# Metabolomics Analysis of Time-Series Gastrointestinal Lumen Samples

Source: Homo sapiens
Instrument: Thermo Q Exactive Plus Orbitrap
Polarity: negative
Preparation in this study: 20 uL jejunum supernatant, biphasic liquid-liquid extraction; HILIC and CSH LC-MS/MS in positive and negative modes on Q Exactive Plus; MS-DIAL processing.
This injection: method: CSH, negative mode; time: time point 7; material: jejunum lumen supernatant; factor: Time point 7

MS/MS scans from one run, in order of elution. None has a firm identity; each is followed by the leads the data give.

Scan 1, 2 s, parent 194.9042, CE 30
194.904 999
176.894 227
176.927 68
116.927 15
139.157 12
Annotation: Reads as inorganic or metal-containing ion.

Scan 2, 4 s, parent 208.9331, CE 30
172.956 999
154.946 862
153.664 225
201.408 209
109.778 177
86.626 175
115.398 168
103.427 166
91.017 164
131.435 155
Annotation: C7H4Cl3O-; most likely C7H5Cl3O as [M-H]-. No structure assigned.
Peaks:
172.956 C7H3Cl2O- loss of HCl

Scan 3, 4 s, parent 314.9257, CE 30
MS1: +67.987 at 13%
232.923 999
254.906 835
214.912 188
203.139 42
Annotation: Reads as inorganic or metal-containing ion.

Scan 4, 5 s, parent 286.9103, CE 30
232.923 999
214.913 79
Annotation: Reads as metal adduct ion.

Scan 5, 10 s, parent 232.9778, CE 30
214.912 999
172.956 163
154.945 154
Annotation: Reads as inorganic or metal-containing ion. The spectrum may be mixed.

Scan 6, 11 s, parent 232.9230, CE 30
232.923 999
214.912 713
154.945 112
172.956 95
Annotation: Reads as inorganic or metal-containing ion.

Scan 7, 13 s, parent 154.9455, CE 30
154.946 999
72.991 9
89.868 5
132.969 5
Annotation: Ion formula probably C7HCl2-. Possibly formed in the source.

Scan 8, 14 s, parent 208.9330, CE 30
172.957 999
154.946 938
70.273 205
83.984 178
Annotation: Reads as inorganic or metal-containing ion.

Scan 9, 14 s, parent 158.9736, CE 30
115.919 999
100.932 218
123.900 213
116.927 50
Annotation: Reads as inorganic or metal-containing ion.

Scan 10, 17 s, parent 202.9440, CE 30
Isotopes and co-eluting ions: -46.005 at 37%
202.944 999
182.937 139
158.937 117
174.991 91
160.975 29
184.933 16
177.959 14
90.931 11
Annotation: Reads as inorganic or metal-containing ion.

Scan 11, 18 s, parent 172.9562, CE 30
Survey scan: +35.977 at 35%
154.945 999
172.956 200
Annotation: Ion formula probably C7H3Cl2O-. Possibly formed in the source.

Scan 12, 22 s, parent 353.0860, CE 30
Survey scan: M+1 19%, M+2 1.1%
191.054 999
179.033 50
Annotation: [M-H]- of C16H18O9, probably Chlorogenic Acid, O=C(C=Cc1ccc(O)c(O)c1)OC1CC(O)(C(=O)O)CC(O)C1O. Class: Organooxygen compounds.
Possible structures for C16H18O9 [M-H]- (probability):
Chlorogenic Acid, O=C(C=Cc1ccc(O)c(O)c1)OC1CC(O)(C(=O)O)CC(O)C1O, p=89%
other, p=11%
Peaks:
179.033 C9H7O4- caffeate
191.054 C7H11O6- quinate

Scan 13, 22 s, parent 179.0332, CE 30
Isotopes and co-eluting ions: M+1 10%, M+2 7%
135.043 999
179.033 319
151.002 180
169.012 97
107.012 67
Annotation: Ion formula probably C9H7O4-. This scan alone may not settle the call.

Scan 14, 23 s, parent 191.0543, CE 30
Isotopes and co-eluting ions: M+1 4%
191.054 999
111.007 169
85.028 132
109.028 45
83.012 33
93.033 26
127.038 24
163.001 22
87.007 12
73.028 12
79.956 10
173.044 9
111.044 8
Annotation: Ion formula probably C7H11O6-. This scan alone may not settle the call.

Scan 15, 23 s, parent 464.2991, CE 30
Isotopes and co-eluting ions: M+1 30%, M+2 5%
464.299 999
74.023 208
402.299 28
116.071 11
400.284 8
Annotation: Composition C26H42NO6-; not identified further.

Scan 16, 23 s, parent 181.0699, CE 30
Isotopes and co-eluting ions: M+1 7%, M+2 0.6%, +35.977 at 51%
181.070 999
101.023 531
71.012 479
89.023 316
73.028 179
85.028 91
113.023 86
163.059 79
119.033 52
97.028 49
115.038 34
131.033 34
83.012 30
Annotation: Ion formula probably C6H13O6-. Possibly formed in the source. Much of the strong signal is not assigned to this ion.
